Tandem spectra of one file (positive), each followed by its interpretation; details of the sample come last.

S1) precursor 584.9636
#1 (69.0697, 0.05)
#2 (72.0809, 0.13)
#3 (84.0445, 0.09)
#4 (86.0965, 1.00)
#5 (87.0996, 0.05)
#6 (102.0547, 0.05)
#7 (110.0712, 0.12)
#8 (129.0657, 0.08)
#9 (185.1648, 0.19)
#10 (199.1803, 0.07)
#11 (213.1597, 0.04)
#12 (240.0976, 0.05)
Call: By mass alone: 129.0657 C5H9N2O2+, 110.0712 C5H8N3+, 86.0965 C5H12N+, 84.0445 C4H6NO+, 72.0809 C4H10N+. Commonly read as 86.0965 (leucine or isoleucine immonium), though other structures fit. Formula: undetermined. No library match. Energy setting: 50.

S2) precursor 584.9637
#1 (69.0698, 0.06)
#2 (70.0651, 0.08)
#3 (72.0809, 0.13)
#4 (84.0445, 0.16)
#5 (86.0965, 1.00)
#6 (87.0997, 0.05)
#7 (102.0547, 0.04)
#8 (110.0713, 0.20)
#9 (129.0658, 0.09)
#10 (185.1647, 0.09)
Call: By mass alone: 129.0658 C5H9N2O2+, 110.0713 C5H8N3+, 86.0965 C5H12N+, 84.0445 C4H6NO+, 72.0809 C4H10N+, 70.0651 C4H8N+, 69.0698 C5H9+. Commonly read as 110.0713 (histidine immonium), 86.0965 (leucine or isoleucine immonium), 84.0445 (glutamate or glutamine fragment), though other structures fit. Formula: undetermined. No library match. Energy setting: 60.

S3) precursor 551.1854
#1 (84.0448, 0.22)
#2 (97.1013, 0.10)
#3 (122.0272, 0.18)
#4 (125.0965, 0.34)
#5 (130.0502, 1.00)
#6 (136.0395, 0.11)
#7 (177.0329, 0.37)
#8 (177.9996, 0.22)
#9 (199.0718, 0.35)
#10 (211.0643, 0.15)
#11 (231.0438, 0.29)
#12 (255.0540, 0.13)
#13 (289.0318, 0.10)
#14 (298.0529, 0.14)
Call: By mass alone: 130.0502 C5H8NO3+, 125.0965 C8H13O+, 97.1013 C7H13+, 84.0448 C4H6NO+. Commonly read as 84.0448 (glutamate or glutamine fragment), though other structures fit. Formula: undetermined. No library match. Energy setting: 40.

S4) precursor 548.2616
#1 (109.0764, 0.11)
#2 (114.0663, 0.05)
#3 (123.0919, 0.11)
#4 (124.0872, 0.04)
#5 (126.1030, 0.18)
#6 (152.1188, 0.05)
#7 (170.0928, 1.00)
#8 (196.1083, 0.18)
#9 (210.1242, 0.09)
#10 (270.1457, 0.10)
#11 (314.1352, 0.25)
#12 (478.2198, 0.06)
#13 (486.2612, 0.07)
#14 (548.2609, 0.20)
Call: By mass alone: 170.0928 C7H12N3O2+, 152.1188 C8H14N3+, 126.1030 C6H12N3+, 123.0919 C7H11N2+, 114.0663 C4H8N3O+, 109.0764 C6H9N2+. Ranked ion formulas (unconfirmed): C27H38N3O9+ (97% of fragment height). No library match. Energy setting: 40.

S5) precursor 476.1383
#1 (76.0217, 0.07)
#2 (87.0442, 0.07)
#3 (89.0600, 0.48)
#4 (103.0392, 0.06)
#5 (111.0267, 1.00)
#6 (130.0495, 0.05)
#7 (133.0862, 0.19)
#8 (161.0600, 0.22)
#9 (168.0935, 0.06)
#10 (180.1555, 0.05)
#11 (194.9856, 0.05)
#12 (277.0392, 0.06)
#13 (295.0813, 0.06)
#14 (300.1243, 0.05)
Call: By mass alone: 133.0862 C6H13O3+, 103.0392 C4H7O3+, 89.0600 C4H9O2+, 87.0442 C4H7O2+. Commonly read as 133.0862 (polyethylene glycol unit), 89.0600 (polyethylene glycol unit), though other structures fit. Ranked ion formulas (unconfirmed): C23H26NO8S+ (76% of fragment height). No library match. Energy setting: 40.

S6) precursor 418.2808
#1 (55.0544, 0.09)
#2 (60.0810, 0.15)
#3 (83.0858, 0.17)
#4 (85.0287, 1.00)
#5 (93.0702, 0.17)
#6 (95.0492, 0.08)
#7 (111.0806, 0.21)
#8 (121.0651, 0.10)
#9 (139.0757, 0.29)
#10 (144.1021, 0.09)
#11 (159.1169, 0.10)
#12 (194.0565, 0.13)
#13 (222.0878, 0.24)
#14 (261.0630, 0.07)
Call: Tentatively the lipid CAR 14:1;O3 (C21H39NO7, [M+H]+). Confidence 0.73. Energy setting: 40.
Peaks: 55.0544 C4H7+; 60.0810 C3H10N+; 83.0858 C6H11+; 85.0287 C4H5O2+; 93.0702 C7H9+; 95.0492 C6H7O+; 111.0806 C7H11O+; 121.0651 C8H9O+; 139.0757 C8H11O2+; 144.1021 C7H14NO2+; 159.1169 C12H15+

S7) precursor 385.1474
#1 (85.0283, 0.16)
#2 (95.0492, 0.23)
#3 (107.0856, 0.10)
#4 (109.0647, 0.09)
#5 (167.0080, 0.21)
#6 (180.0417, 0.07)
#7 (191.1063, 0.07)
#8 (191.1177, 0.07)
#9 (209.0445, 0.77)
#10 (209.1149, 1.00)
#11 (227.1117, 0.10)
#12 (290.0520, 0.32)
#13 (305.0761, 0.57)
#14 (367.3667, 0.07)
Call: Best ion formula, uncertain: C16H26NaO9+. Confidence 0.59. Energy setting: 40.
Peaks: 85.0283 C4H5O2+; 95.0492 C6H7O+; 107.0856 C8H11+; 109.0647 C7H9O+; 191.1063 C12H15O2+; 209.0445 C10H9O5+; 209.1149 C10H18NaO3+

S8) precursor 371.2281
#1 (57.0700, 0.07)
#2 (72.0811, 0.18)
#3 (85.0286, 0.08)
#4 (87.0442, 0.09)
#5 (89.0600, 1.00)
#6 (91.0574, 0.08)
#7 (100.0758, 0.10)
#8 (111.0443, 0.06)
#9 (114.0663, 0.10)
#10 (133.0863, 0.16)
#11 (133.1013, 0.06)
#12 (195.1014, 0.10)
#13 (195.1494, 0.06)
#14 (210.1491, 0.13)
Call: Best ion formula, uncertain: C16H35O9+. Confidence 0.65. Energy setting: 40.
Peaks: 57.0700 C4H9+; 85.0286 C4H5O2+; 87.0442 C4H7O2+; 89.0600 C4H9O2+; 111.0443 C6H7O2+; 133.0863 C6H13O3+; 133.1013 C10H13+; 195.1014 C11H15O3+

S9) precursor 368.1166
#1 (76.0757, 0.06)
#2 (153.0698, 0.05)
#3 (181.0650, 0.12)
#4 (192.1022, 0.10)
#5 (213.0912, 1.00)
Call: Best ion formula, uncertain: C17H20NO8+. What was isolated is the M+2 isotope of that ion. Confidence 0.62. Energy setting: 40.

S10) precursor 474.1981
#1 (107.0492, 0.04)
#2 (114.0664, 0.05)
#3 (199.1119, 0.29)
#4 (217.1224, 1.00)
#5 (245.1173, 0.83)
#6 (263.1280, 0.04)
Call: Ion C21H32NO11+, likely [M+NH4]+ of C21H28O11; structure open. Confidence 0.90. Energy setting: 50.
Peaks: 107.0492 C7H7O+; 199.1119 C14H15O+; 217.1224 C14H17O2+; 245.1173 C15H17O3+; 263.1280 C15H19O4+

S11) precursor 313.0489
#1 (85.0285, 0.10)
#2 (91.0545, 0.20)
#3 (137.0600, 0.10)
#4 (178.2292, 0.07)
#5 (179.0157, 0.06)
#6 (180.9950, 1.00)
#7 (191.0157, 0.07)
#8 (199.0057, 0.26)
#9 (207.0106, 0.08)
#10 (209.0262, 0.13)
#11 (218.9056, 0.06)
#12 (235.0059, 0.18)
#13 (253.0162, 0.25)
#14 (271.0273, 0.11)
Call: By mass alone: 137.0600 C8H9O2+, 91.0545 C7H7+, 85.0285 C4H5O2+. Commonly read as 91.0545 (benzyl or tropylium), though other structures fit. Formula: undetermined. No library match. Energy setting: 40.

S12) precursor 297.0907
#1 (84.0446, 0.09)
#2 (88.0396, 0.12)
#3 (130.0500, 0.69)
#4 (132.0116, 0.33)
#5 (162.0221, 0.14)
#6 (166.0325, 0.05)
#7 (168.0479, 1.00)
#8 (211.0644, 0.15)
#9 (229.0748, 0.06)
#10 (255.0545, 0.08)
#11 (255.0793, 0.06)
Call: Best ion formula, uncertain: C13H17N2O4S+. This scan alone may not settle the call. Confidence 0.75. Energy setting: 25.
Peaks: 84.0446 C4H6NO+; 88.0396 C3H6NO2+; 130.0500 C5H8NO3+; 132.0116 C4H6NO2S+; 162.0221 C5H8NO3S+; 166.0325 C8H8NOS+; 168.0479 C8H10NOS+; 255.0793 C11H15N2O3S+ (C2H2O lost)

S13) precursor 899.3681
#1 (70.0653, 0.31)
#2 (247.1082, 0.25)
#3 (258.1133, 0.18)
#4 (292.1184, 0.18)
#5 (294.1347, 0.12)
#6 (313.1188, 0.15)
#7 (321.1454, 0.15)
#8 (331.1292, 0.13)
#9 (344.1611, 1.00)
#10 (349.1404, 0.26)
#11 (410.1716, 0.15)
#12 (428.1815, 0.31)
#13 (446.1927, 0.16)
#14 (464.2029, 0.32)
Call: Best ion formula, uncertain: C42H55N6O16+. This scan alone may not settle the call. Confidence 0.71. Energy setting: 30.
Peaks: 70.0653 C4H8N+; 247.1082 C13H15N2O3+; 258.1133 C15H16NO3+; 292.1184 C15H18NO5+; 313.1188 C17H17N2O4+; 331.1292 C17H19N2O5+; 344.1611 C18H22N3O4+; 410.1716 C22H24N3O5+; 428.1815 C22H26N3O6+; 446.1927 C22H28N3O7+

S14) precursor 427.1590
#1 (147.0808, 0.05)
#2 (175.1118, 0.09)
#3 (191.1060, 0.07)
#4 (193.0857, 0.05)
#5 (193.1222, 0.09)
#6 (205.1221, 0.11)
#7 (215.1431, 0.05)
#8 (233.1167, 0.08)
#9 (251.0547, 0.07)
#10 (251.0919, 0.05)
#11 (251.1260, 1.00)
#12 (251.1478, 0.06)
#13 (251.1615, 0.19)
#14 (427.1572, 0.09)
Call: Ion C18H28NaO10+, likely [M+Na]+ of C18H28O10; structure open. This scan alone may not settle the call. Confidence 0.75. Energy setting: 30.
Peaks: 147.0808 C10H11O+; 175.1118 C12H15O+; 191.1060 C12H15O2+; 193.0857 C11H13O3+; 193.1222 C12H17O2+; 205.1221 C13H17O2+; 215.1431 C15H19O+; 233.1167 C14H17O3+; 251.0919 C13H15O5+; 251.1260 C12H20NaO4+; 251.1615 C13H24NaO3+; 427.1572 precursor

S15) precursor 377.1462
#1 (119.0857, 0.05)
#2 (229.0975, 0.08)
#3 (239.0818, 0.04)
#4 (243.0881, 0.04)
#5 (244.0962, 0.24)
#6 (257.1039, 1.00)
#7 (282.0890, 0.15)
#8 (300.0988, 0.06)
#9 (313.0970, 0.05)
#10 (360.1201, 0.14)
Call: [M+H]+ of C17H20N4O6, probably Riboflavin, Cc1cc2nc3c(=O)[nH]c(=O)nc-3n(CC(O)C(O)C(O)CO)c2cc1C. Confidence 0.78. Energy setting: 30.
Ranked candidates for C17H20N4O6 [M+H]+: Riboflavin, Cc1cc2nc3c(=O)[nH]c(=O)nc-3n(CC(O)C(O)C(O)CO)c2cc1C (0.78); not listed (0.22)
Peaks: 119.0857 C9H11+; 229.0975 C13H13N2O2+; 239.0818 C14H11N2O2+; 243.0881 C12H11N4O2+ from *n1c2nc(=O)[nH]c(=O)c-2nc2cc(C)c(C)cc21; 244.0962 C12H12N4O2+•; 257.1039 C13H13N4O2+ from *Cn1c2nc(=O)[nH]c(=O)c-2nc2cc(C)c(C)cc21; 300.0988 C15H14N3O4+ (C2H7NO2 lost); 360.1201 C17H18N3O6+ (NH3 lost)

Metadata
Organism listed for the study: Homo sapiens
Title: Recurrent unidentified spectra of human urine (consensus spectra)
